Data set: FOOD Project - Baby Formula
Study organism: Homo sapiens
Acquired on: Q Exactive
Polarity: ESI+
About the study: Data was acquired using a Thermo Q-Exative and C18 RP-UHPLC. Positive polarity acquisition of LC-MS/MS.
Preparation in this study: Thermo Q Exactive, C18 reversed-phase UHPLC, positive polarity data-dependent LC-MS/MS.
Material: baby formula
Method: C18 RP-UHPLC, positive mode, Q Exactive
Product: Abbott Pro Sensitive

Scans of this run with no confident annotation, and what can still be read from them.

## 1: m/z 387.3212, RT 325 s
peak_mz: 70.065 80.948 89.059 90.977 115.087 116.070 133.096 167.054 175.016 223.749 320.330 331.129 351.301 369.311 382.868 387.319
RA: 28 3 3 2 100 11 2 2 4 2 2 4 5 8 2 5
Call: Tentatively 3-hydroxyhexadecanoyl ornithine, CCCCCCCCCCCCCC(O)CC(=O)NC(CCCN)C(=O)O or a related isomer (C21H42N2O4, [M+H]+). Class: Carboxylic acids and derivatives.
Peak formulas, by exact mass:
- 70.065: C4H8N+
- 115.087: C5H11N2O+
- 116.070: C5H10NO2+
- 351.301: C21H39N2O2+ (2 H2O lost)
- 369.311: C21H41N2O3+ (H2O lost)
- 387.319: precursor
Ranked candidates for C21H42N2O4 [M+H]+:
- 3-hydroxyhexadecanoyl ornithine, CCCCCCCCCCCCCC(O)CC(=O)NC(CCCN)C(=O)O: 56%
- not listed: 44%

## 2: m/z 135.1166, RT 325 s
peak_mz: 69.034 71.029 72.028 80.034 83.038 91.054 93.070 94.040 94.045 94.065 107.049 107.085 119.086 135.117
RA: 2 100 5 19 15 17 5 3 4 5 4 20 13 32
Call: Ion formula C10H15+; adduct and structure open.

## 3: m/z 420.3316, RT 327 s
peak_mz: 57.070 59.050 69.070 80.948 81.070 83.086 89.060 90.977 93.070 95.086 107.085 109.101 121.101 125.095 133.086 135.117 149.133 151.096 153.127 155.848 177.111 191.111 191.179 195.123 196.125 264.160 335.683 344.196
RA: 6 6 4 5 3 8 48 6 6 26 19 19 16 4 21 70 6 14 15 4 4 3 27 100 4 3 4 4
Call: C22H46NO6+; most likely C22H42O6 as [M+NH4]+. No structure assigned.
Peak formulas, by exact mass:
- 57.070: C4H9+
- 59.050: C3H7O+
- 69.070: C5H9+
- 83.086: C6H11+
- 93.070: C7H9+
- 95.086: C7H11+
- 107.085: C8H11+
- 109.101: C8H13+
- 121.101: C9H13+
- 135.117: C10H15+
- 149.133: C11H17+
- 151.096: C6H15O4+
- 153.127: C10H17O+
- 191.179: C14H23+
- 195.123: C8H19O5+

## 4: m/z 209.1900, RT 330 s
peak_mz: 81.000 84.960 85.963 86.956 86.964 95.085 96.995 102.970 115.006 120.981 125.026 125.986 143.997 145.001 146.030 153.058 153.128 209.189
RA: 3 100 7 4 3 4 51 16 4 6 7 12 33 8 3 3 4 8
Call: Ion formula probably C14H25O+. This ion alone may not settle the call. Much of the strong signal is not assigned to this ion.

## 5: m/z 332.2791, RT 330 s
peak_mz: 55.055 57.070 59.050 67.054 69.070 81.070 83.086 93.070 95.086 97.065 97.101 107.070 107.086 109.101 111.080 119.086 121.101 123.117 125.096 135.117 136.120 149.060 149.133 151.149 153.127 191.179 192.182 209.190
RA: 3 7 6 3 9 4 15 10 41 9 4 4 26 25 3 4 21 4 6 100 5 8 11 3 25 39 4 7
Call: C18H38NO4+; most likely C18H34O4 as [M+NH4]+. No structure assigned.
Peak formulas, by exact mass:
- 57.070: C4H9+
- 59.050: C3H7O+
- 69.070: C5H9+
- 83.086: C6H11+
- 93.070: C7H9+
- 95.086: C7H11+
- 97.065: C6H9O+
- 107.086: C8H11+
- 109.101: C8H13+
- 119.086: C9H11+
- 121.101: C9H13+
- 125.096: C8H13O+
- 135.117: C10H15+
- 149.133: C11H17+
- 153.127: C10H17O+
Ranked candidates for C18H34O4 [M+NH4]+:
- CC(C)CC(C)(C#CC(C)(CC(C)C)OCCO)OCCO: 29%
- not listed: 71%

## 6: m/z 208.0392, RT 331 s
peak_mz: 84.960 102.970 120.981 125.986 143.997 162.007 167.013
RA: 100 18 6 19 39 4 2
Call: Likely calcium adduct ion: CaC7H10N3O2+.

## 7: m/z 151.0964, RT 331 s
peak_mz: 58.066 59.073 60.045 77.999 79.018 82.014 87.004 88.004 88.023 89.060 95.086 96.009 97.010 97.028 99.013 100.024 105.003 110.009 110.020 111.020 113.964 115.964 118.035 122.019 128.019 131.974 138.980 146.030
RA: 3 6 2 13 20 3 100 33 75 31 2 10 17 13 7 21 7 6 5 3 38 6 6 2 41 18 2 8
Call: Ion formula C6H15O4+; adduct and structure open. Much of the strong signal is not assigned to this ion.

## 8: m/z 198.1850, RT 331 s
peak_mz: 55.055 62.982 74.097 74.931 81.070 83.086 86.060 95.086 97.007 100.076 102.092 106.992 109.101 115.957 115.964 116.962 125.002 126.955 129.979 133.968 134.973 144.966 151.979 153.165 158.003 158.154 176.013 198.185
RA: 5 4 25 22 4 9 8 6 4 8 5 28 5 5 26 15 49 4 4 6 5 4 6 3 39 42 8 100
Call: Ion formula probably C12H24NO+. This spectrum alone may not be enough to confirm it. Much of the strong signal is not assigned to this ion.

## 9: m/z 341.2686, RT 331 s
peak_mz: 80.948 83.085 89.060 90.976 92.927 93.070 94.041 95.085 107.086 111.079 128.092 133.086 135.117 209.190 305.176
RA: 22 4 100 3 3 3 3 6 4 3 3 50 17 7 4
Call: C20H37O4+; most likely C20H36O4 as [M+H]+. No structure assigned.
Peak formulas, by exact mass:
- 95.085: C7H11+
- 107.086: C8H11+
- 135.117: C10H15+
- 209.190: C14H25O+

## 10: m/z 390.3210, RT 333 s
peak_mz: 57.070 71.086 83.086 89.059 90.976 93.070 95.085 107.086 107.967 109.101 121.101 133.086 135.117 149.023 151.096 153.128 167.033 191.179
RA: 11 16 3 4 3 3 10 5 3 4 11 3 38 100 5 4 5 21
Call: C21H44NO5+; most likely C21H40O5 as [M+NH4]+. No structure assigned.

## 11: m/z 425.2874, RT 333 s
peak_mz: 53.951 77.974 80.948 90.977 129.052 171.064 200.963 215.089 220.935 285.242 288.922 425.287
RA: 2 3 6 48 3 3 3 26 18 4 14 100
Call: Ion formula probably C22H42NaO6+. This ion alone may not settle the call.

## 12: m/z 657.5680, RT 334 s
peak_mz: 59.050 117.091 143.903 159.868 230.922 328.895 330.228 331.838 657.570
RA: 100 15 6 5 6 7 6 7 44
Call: Small ions: 117.091 C6H13O2+, 59.050 C3H7O+. Ranked ion formulas (unconfirmed): C39H77O7+ (score 0.21, explains 48%). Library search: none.

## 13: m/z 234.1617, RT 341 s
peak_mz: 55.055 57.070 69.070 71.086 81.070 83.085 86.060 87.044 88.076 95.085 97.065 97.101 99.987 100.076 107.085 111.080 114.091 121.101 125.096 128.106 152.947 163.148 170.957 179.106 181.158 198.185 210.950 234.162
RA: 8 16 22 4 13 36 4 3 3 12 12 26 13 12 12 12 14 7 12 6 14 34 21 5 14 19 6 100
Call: Ion formula probably C12H25ClNO+.
Peak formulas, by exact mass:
- 55.055: C4H7+
- 57.070: C4H9+
- 69.070: C5H9+
- 71.086: C5H11+
- 81.070: C6H9+
- 83.085: C6H11+
- 86.060: C4H8NO+
- 88.076: C4H10NO+
- 95.085: C7H11+
- 97.065: C6H9O+
- 97.101: C7H13+
- 100.076: C5H10NO+
- 107.085: C8H11+
- 111.080: C7H11O+
- 114.091: C6H12NO+
- 121.101: C9H13+
- 125.096: C8H13O+
- 128.106: C7H14NO+
- 198.185: C12H24NO+ (HCl lost)
- 234.162: precursor
Ranked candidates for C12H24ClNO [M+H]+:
- 12-chlorododecanamide, NC(=O)CCCCCCCCCCCCl: 37%
- not listed: 63%

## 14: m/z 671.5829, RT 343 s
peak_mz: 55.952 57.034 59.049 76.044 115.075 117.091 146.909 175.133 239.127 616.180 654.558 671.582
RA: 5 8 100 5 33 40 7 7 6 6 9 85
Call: Ranked ion formulas (unconfirmed): C40H79O7+ (score 0.77, explains 71%). The first would be C40H78O7 as [M+H]+. If C40H79O7+: assigned ions: 239.127 C13H19O4+, 175.133 C9H19O3+, 117.091 C6H13O2+, 115.075 C6H11O2+, 59.049 C3H7O+, 57.034 C3H5O+. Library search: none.

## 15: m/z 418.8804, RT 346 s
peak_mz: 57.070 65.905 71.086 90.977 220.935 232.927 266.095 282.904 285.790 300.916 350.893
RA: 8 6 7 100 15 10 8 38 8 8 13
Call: Reads as inorganic or metal-containing ion.

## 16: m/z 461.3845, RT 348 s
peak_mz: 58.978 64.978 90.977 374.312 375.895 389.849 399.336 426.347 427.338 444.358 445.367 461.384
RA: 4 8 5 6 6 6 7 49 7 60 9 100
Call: Ion formula probably C27H49N4O2+.
Peak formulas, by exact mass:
- 399.336: C26H43N2O+ (CH6N2O lost)
- 426.347: C27H44N3O+ (H2O + NH3 lost)
- 444.358: C27H46N3O2+ (NH3 lost)
- 445.367: C27H47N3O2+•
- 461.384: precursor

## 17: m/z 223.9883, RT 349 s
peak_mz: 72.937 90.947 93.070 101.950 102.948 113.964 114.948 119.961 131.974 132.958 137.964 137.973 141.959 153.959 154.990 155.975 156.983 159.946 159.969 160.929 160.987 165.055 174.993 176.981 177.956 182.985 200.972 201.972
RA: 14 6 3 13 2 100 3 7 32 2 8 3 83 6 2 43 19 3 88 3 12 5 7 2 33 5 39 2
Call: Reads as inorganic or metal-containing ion.

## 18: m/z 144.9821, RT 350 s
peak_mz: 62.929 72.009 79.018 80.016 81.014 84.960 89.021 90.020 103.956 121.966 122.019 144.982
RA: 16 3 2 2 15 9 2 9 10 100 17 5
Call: Reads as inorganic or metal-containing ion.

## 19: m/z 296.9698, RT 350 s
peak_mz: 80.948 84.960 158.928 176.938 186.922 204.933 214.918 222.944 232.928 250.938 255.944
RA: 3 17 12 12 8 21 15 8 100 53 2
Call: Reads as inorganic or metal-containing ion.
